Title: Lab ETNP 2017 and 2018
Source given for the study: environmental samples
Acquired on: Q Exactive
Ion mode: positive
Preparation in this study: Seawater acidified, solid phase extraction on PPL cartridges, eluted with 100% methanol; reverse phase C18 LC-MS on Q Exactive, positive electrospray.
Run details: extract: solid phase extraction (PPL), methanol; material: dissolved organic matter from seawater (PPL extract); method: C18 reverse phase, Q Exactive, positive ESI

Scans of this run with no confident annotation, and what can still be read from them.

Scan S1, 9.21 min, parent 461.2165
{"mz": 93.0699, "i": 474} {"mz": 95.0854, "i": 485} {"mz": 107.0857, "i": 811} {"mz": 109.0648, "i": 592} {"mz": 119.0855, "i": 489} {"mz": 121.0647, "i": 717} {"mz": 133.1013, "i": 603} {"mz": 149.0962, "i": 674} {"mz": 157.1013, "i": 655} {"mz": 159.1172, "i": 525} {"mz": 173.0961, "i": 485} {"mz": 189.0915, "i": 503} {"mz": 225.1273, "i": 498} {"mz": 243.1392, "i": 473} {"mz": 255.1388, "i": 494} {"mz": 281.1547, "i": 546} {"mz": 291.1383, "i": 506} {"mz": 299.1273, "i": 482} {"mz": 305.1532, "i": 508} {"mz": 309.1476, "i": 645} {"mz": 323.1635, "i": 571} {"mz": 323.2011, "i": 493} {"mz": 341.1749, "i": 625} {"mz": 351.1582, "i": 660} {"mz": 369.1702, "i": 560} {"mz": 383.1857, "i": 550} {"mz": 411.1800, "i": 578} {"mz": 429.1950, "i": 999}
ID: Tentative composition C25H33O8+.
Peak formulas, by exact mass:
93.0699 C7H9+
95.0854 C7H11+
107.0857 C8H11+
109.0648 C7H9O+
119.0855 C9H11+
121.0647 C8H9O+
133.1013 C10H13+
149.0962 C10H13O+
157.1013 C12H13+
159.1172 C12H15+
173.0961 C12H13O+
189.0915 C12H13O2+
225.1273 C16H17O+
255.1388 C17H19O2+
299.1273 C18H19O4+
309.1476 C20H21O3+
323.1635 C21H23O3+
323.2011 C22H27O2+
341.1749 C21H25O4+
351.1582 C22H23O4+
369.1702 C22H25O5+
383.1857 C23H27O5+
411.1800 C24H27O6+

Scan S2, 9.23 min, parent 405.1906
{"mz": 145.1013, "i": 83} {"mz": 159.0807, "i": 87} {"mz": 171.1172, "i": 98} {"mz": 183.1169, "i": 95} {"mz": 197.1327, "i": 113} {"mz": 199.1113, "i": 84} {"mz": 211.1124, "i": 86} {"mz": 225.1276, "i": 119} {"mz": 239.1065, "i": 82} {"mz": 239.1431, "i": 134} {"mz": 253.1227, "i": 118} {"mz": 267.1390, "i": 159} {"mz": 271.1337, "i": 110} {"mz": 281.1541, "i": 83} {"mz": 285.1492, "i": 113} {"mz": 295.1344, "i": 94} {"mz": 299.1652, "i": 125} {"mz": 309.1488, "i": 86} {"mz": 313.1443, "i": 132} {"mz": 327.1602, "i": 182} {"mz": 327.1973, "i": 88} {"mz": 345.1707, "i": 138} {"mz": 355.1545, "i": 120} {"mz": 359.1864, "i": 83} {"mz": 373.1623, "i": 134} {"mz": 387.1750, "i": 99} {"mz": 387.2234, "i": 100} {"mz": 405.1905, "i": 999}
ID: The ion is C22H29O7+.
Peak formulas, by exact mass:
145.1013 C11H13+
159.0807 C11H11O+
171.1172 C13H15+
183.1169 C14H15+
197.1327 C15H17+
199.1113 C14H15O+
211.1124 C15H15O+
225.1276 C16H17O+
239.1065 C16H15O2+
239.1431 C17H19O+
253.1227 C17H17O2+
271.1337 C17H19O3+
281.1541 C19H21O2+
285.1492 C18H21O3+
309.1488 C20H21O3+
313.1443 C19H21O4+
345.1707 C20H25O5+
355.1545 C21H23O5+
359.1864 C21H27O5+
405.1905 C22H29O7+ (precursor)

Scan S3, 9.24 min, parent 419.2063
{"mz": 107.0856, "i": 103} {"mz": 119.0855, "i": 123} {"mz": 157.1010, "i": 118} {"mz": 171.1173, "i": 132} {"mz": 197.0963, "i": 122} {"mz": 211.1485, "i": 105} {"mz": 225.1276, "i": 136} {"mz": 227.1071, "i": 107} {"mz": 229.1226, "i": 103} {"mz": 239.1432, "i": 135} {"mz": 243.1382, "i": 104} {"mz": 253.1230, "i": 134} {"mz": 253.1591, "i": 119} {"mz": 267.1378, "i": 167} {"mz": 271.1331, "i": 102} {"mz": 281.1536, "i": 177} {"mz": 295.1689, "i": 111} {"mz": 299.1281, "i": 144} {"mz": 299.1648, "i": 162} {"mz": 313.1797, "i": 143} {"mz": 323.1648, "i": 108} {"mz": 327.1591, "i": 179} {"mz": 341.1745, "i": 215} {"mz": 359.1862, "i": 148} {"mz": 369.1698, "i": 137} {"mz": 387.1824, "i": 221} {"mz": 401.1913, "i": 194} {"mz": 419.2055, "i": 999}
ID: The ion is C23H31O7+.
Peak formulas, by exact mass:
107.0856 C8H11+
119.0855 C9H11+
157.1010 C12H13+
171.1173 C13H15+
197.0963 C14H13O+
211.1485 C16H19+
225.1276 C16H17O+
227.1071 C15H15O2+
229.1226 C15H17O2+
239.1432 C17H19O+
243.1382 C16H19O2+
253.1230 C17H17O2+
253.1591 C18H21O+
267.1378 C18H19O2+
271.1331 C17H19O3+
281.1536 C19H21O2+
295.1689 C20H23O2+
299.1281 C18H19O4+
299.1648 C19H23O3+
313.1797 C20H25O3+
323.1648 C21H23O3+
327.1591 C20H23O4+
341.1745 C21H25O4+
359.1862 C21H27O5+
369.1698 C22H25O5+
419.2055 C23H31O7+ (precursor)

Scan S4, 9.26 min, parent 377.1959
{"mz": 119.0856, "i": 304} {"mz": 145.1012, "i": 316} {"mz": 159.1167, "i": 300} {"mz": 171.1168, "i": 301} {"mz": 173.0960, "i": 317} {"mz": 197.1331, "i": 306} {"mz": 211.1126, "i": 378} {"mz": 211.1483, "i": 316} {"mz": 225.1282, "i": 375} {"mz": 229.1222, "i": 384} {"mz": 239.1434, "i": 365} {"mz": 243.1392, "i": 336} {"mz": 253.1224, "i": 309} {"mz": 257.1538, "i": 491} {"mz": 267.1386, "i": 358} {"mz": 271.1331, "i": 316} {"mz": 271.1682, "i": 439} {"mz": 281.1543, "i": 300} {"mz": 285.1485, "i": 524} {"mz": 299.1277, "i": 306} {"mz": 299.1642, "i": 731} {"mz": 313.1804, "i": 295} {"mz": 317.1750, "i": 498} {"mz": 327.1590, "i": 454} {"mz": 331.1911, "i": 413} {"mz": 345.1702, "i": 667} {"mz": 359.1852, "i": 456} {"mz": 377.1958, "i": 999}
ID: Ion C21H29O6+, likely [M+H]+ of C21H28O6; structure open.
Peak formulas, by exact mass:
119.0856 C9H11+
145.1012 C11H13+
159.1167 C12H15+
171.1168 C13H15+
173.0960 C12H13O+
197.1331 C15H17+
211.1126 C15H15O+
211.1483 C16H19+
225.1282 C16H17O+
229.1222 C15H17O2+
239.1434 C17H19O+
257.1538 C17H21O2+
267.1386 C18H19O2+
271.1331 C17H19O3+
281.1543 C19H21O2+
285.1485 C18H21O3+
299.1277 C18H19O4+
299.1642 C19H23O3+
313.1804 C20H25O3+
317.1750 C19H25O4+
327.1590 C20H23O4+
331.1911 C20H27O4+
345.1702 C20H25O5+
359.1852 C21H27O5+
377.1958 C21H29O6+ (precursor)

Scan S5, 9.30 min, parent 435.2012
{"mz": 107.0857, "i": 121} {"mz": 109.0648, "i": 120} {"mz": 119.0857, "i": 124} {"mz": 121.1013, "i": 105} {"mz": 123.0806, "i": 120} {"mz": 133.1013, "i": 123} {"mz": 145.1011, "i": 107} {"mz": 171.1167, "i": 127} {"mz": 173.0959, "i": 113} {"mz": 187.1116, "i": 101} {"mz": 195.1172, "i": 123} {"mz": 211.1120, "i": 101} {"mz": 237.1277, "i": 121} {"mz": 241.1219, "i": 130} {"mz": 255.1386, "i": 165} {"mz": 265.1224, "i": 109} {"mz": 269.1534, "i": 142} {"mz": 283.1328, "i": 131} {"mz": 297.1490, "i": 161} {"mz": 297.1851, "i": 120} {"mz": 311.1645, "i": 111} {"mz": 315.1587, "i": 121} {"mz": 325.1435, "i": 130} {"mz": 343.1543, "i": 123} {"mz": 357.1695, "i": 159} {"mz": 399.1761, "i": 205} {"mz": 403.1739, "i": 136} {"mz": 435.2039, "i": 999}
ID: Tentative composition C23H31O8+.
Peak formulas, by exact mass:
107.0857 C8H11+
109.0648 C7H9O+
119.0857 C9H11+
121.1013 C9H13+
123.0806 C8H11O+
133.1013 C10H13+
145.1011 C11H13+
171.1167 C13H15+
173.0959 C12H13O+
187.1116 C13H15O+
195.1172 C15H15+
211.1120 C15H15O+
237.1277 C17H17O+
241.1219 C16H17O2+
255.1386 C17H19O2+
269.1534 C18H21O2+
283.1328 C18H19O3+
297.1490 C19H21O3+
297.1851 C20H25O2+
311.1645 C20H23O3+
315.1587 C19H23O4+
325.1435 C20H21O4+
343.1543 C20H23O5+
357.1695 C21H25O5+
403.1739 C22H27O7+
435.2039 C23H31O8+ (precursor)

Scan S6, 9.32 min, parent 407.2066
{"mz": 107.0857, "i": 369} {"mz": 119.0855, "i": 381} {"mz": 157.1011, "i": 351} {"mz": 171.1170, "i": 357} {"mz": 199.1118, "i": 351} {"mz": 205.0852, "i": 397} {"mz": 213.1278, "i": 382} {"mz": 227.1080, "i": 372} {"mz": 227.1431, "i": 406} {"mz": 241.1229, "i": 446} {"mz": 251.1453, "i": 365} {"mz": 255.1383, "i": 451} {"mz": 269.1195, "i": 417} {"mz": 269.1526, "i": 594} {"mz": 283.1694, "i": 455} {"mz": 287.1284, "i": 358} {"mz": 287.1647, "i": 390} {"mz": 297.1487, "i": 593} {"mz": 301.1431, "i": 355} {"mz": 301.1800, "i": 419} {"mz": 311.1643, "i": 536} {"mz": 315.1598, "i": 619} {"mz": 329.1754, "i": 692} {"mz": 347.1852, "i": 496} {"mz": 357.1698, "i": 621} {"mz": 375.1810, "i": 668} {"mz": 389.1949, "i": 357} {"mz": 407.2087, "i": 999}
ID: Ion C22H31O7+, likely [M+H]+ of C22H30O7; structure open.
Peak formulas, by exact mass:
107.0857 C8H11+
119.0855 C9H11+
157.1011 C12H13+
171.1170 C13H15+
199.1118 C14H15O+
205.0852 C12H13O3+
213.1278 C15H17O+
227.1431 C16H19O+
241.1229 C16H17O2+
255.1383 C17H19O2+
283.1694 C19H23O2+
287.1284 C17H19O4+
287.1647 C18H23O3+
297.1487 C19H21O3+
301.1431 C18H21O4+
301.1800 C19H25O3+
311.1643 C20H23O3+
315.1598 C19H23O4+
329.1754 C20H25O4+
347.1852 C20H27O5+
357.1698 C21H25O5+
375.1810 C21H27O6+
389.1949 C22H29O6+
407.2087 C22H31O7+ (precursor)

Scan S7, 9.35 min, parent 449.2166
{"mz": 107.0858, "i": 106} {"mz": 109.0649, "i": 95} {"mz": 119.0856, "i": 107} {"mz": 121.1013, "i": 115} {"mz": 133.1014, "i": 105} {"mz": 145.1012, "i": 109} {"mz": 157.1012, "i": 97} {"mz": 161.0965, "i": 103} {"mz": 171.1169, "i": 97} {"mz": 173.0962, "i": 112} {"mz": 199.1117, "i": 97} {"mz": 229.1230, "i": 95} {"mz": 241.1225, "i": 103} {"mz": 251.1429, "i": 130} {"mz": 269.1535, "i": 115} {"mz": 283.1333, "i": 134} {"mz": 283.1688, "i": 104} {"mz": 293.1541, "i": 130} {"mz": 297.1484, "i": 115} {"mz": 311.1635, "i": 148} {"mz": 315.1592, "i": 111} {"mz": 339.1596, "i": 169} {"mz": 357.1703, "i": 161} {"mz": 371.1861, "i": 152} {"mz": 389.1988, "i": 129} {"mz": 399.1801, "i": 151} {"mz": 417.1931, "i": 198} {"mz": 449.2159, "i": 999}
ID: The ion is C24H33O8+.
Peak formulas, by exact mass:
107.0858 C8H11+
109.0649 C7H9O+
119.0856 C9H11+
121.1013 C9H13+
133.1014 C10H13+
145.1012 C11H13+
157.1012 C12H13+
161.0965 C11H13O+
171.1169 C13H15+
173.0962 C12H13O+
199.1117 C14H15O+
229.1230 C15H17O2+
241.1225 C16H17O2+
251.1429 C18H19O+
269.1535 C18H21O2+
283.1333 C18H19O3+
283.1688 C19H23O2+
297.1484 C19H21O3+
311.1635 C20H23O3+
315.1592 C19H23O4+
339.1596 C21H23O4+
357.1703 C21H25O5+
371.1861 C22H27O5+
399.1801 C23H27O6+
449.2159 C24H33O8+ (precursor)

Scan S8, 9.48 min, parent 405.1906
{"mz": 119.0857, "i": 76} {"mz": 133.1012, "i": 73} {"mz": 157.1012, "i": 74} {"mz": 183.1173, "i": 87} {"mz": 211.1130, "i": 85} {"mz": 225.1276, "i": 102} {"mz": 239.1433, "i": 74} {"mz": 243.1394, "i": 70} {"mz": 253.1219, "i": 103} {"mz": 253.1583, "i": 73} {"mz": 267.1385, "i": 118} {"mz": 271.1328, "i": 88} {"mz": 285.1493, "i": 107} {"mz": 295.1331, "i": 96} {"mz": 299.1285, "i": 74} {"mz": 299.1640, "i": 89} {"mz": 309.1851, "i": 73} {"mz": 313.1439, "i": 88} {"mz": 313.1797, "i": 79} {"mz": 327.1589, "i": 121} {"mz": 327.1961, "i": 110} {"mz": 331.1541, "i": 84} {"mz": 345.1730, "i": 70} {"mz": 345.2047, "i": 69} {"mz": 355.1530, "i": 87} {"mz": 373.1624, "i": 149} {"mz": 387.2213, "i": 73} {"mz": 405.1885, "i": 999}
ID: The ion is C22H29O7+.
Peak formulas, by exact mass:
119.0857 C9H11+
133.1012 C10H13+
157.1012 C12H13+
183.1173 C14H15+
225.1276 C16H17O+
239.1433 C17H19O+
253.1219 C17H17O2+
253.1583 C18H21O+
267.1385 C18H19O2+
271.1328 C17H19O3+
285.1493 C18H21O3+
295.1331 C19H19O3+
299.1285 C18H19O4+
299.1640 C19H23O3+
309.1851 C21H25O2+
313.1439 C19H21O4+
313.1797 C20H25O3+
327.1589 C20H23O4+
327.1961 C21H27O3+
331.1541 C19H23O5+
355.1530 C21H23O5+
405.1885 C22H29O7+ (precursor)

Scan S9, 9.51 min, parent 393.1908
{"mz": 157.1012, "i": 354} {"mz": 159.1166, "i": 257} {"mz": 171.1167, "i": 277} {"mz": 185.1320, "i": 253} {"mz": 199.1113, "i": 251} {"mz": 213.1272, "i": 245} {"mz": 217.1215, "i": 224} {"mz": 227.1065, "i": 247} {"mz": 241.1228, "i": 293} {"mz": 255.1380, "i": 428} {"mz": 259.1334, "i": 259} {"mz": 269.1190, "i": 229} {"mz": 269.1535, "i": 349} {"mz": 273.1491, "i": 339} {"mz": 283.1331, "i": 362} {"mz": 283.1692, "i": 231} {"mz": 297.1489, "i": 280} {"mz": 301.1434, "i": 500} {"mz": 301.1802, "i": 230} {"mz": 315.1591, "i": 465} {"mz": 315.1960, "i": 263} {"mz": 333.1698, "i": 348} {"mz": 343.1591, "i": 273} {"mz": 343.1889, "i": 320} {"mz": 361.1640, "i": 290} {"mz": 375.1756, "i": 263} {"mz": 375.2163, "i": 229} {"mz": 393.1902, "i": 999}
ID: Ion C21H29O7+, likely [M+H]+ of C21H28O7; structure open.
Peak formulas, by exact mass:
157.1012 C12H13+
159.1166 C12H15+
171.1167 C13H15+
185.1320 C14H17+
199.1113 C14H15O+
213.1272 C15H17O+
217.1215 C14H17O2+
227.1065 C15H15O2+
241.1228 C16H17O2+
255.1380 C17H19O2+
259.1334 C16H19O3+
269.1535 C18H21O2+
273.1491 C17H21O3+
283.1331 C18H19O3+
283.1692 C19H23O2+
297.1489 C19H21O3+
301.1434 C18H21O4+
301.1802 C19H25O3+
315.1591 C19H23O4+
315.1960 C20H27O3+
333.1698 C19H25O5+
361.1640 C20H25O6+
393.1902 C21H29O7+ (precursor)

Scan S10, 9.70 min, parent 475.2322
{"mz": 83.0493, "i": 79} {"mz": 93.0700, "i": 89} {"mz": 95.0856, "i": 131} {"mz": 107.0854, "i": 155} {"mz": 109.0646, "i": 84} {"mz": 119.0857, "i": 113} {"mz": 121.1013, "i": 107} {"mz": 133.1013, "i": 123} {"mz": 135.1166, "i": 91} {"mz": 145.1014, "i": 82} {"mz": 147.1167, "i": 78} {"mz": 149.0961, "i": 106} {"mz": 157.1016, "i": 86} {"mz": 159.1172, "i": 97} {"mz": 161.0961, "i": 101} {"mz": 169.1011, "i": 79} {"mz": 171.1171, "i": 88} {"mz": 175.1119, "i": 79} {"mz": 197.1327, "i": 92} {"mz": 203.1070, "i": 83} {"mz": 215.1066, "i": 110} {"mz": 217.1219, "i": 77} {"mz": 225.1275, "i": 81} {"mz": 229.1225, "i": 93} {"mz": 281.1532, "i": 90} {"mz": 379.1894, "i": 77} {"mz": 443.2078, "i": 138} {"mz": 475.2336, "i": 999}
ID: Ion C26H35O8+, likely [M+H]+ of C26H34O8; structure open.
Possible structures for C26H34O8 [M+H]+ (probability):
Terretonin D, C=C1CC2C3(C)CCC(=O)C(C)(C)C3C(=O)C(O)C2(C)C2C(=O)OC(C)(C(=O)OC)C(=O)C12C (0.30)
Terreustoxin E, C=C1CC2C3(C)CCC(=O)C(C)(C)C3C(=O)C(O)C2(C)C2(C(=O)OC)C(=O)C(C)OC(=O)C12C (0.15)
none of these (0.55)
Peak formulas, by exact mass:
83.0493 C5H7O+
93.0700 C7H9+
95.0856 C7H11+
107.0854 C8H11+
109.0646 C7H9O+
119.0857 C9H11+
121.1013 C9H13+
133.1013 C10H13+
135.1166 C10H15+
145.1014 C11H13+
147.1167 C11H15+
149.0961 C10H13O+
157.1016 C12H13+
159.1172 C12H15+
161.0961 C11H13O+
169.1011 C13H13+
171.1171 C13H15+
175.1119 C12H15O+
197.1327 C15H17+
203.1070 C13H15O2+
215.1066 C14H15O2+
217.1219 C14H17O2+
225.1275 C16H17O+
229.1225 C15H17O2+
281.1532 C19H21O2+
379.1894 C24H27O4+
443.2078 C25H31O7+
475.2336 C26H35O8+ (precursor)

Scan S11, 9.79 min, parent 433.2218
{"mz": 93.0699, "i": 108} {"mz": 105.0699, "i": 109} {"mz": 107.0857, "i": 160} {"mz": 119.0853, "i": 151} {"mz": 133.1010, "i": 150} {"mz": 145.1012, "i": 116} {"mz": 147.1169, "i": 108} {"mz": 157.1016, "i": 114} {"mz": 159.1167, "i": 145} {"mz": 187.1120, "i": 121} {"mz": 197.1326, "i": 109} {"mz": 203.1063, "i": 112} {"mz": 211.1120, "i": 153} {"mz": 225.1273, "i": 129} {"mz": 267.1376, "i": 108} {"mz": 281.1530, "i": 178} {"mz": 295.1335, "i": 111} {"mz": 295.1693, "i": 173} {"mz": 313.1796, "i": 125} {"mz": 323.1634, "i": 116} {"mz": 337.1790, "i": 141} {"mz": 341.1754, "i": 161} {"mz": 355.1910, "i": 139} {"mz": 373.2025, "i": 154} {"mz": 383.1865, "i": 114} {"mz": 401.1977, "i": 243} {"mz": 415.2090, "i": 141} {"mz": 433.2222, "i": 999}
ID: The ion is C24H33O7+.
Peak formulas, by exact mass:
93.0699 C7H9+
105.0699 C8H9+
107.0857 C8H11+
119.0853 C9H11+
133.1010 C10H13+
145.1012 C11H13+
147.1169 C11H15+
157.1016 C12H13+
159.1167 C12H15+
187.1120 C13H15O+
197.1326 C15H17+
203.1063 C13H15O2+
211.1120 C15H15O+
225.1273 C16H17O+
267.1376 C18H19O2+
281.1530 C19H21O2+
295.1693 C20H23O2+
313.1796 C20H25O3+
323.1634 C21H23O3+
337.1790 C22H25O3+
341.1754 C21H25O4+
355.1910 C22H27O4+
383.1865 C23H27O5+
433.2222 C24H33O7+ (precursor)

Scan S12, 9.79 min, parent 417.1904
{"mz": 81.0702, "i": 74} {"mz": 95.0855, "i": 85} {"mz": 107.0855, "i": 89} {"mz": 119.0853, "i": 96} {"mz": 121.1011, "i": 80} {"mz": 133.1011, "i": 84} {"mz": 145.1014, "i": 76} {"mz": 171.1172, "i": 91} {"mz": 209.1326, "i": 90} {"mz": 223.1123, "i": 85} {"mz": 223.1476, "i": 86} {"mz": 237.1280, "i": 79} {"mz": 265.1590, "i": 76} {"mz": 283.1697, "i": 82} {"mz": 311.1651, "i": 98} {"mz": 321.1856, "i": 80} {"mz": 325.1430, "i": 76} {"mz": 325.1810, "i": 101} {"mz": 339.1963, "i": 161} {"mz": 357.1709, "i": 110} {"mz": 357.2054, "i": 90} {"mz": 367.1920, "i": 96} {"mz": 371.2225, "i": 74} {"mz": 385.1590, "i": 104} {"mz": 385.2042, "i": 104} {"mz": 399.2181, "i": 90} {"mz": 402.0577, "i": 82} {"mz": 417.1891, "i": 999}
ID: Tentative composition C23H29O7+. This scan alone may not settle the call.
Peak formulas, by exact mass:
81.0702 C6H9+
95.0855 C7H11+
107.0855 C8H11+
119.0853 C9H11+
121.1011 C9H13+
133.1011 C10H13+
145.1014 C11H13+
171.1172 C13H15+
209.1326 C16H17+
223.1123 C16H15O+
223.1476 C17H19+
237.1280 C17H17O+
265.1590 C19H21O+
283.1697 C19H23O2+
311.1651 C20H23O3+
321.1856 C22H25O2+
325.1430 C20H21O4+
339.1963 C22H27O3+
417.1891 C23H29O7+ (precursor)

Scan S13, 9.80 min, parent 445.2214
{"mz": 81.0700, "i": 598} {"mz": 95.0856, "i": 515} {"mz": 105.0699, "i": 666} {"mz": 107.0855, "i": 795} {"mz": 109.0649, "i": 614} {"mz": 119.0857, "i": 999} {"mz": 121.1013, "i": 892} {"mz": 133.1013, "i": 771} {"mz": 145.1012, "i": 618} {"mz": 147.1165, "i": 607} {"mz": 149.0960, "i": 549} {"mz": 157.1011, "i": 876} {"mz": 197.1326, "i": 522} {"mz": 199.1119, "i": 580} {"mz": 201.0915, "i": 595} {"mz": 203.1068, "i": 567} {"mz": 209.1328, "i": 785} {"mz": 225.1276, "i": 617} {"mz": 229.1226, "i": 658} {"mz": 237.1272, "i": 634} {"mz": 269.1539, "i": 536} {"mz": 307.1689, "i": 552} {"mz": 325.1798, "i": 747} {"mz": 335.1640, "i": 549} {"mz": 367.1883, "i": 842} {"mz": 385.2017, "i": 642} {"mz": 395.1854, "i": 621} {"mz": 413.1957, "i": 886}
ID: Tentative composition C25H33O7+.
Peak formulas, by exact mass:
81.0700 C6H9+
95.0856 C7H11+
105.0699 C8H9+
107.0855 C8H11+
109.0649 C7H9O+
119.0857 C9H11+
121.1013 C9H13+
133.1013 C10H13+
145.1012 C11H13+
147.1165 C11H15+
149.0960 C10H13O+
157.1011 C12H13+
197.1326 C15H17+
199.1119 C14H15O+
201.0915 C13H13O2+
203.1068 C13H15O2+
209.1328 C16H17+
225.1276 C16H17O+
229.1226 C15H17O2+
237.1272 C17H17O+
269.1539 C18H21O2+
307.1689 C21H23O2+
325.1798 C21H25O3+
335.1640 C22H23O3+
385.2017 C23H29O5+
395.1854 C24H27O5+
413.1957 C24H29O6+

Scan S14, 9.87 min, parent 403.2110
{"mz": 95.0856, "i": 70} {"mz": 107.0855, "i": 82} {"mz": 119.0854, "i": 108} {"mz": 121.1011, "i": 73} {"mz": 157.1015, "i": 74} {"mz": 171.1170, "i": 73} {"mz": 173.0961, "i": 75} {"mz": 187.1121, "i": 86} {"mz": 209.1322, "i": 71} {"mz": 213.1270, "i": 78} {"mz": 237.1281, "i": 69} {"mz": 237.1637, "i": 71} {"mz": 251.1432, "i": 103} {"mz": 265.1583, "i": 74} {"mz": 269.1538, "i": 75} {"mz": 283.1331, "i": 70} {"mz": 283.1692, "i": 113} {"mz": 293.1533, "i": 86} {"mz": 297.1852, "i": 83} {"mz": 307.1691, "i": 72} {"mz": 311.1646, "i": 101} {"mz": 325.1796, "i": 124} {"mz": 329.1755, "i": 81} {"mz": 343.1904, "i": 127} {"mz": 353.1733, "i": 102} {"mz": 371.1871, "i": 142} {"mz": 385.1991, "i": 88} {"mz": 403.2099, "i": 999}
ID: The ion is C23H31O6+.
Peak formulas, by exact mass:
95.0856 C7H11+
107.0855 C8H11+
119.0854 C9H11+
121.1011 C9H13+
157.1015 C12H13+
171.1170 C13H15+
173.0961 C12H13O+
187.1121 C13H15O+
209.1322 C16H17+
213.1270 C15H17O+
237.1281 C17H17O+
237.1637 C18H21+
251.1432 C18H19O+
265.1583 C19H21O+
269.1538 C18H21O2+
283.1331 C18H19O3+
283.1692 C19H23O2+
293.1533 C20H21O2+
297.1852 C20H25O2+
307.1691 C21H23O2+
311.1646 C20H23O3+
325.1796 C21H25O3+
329.1755 C20H25O4+
343.1904 C21H27O4+
403.2099 C23H31O6+ (precursor)

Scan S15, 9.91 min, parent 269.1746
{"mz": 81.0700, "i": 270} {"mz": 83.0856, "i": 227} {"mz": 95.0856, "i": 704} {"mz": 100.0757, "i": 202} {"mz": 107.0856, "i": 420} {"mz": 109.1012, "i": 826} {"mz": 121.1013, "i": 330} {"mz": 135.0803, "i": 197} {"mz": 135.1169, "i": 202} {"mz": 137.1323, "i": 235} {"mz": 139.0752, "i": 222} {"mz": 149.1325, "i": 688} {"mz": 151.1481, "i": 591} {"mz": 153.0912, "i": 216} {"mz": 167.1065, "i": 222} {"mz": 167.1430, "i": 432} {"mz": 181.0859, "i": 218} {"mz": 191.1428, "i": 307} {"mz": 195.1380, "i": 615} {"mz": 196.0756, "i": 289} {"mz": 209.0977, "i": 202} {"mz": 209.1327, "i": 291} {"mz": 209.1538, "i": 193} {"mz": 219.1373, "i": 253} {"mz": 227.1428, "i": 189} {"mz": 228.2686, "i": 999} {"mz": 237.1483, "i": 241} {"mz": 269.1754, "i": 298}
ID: Ion C15H25O4+, likely [M+H]+ of C15H24O4; structure open.
Peak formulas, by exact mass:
81.0700 C6H9+
83.0856 C6H11+
95.0856 C7H11+
107.0856 C8H11+
109.1012 C8H13+
121.1013 C9H13+
135.0803 C9H11O+
135.1169 C10H15+
137.1323 C10H17+
139.0752 C8H11O2+
149.1325 C11H17+
151.1481 C11H19+
153.0912 C9H13O2+
167.1065 C10H15O2+
167.1430 C11H19O+
181.0859 C10H13O3+
191.1428 C13H19O+
195.1380 C12H19O2+
209.1538 C13H21O2+
219.1373 C14H19O2+
237.1483 C14H21O3+
269.1754 C15H25O4+ (precursor)
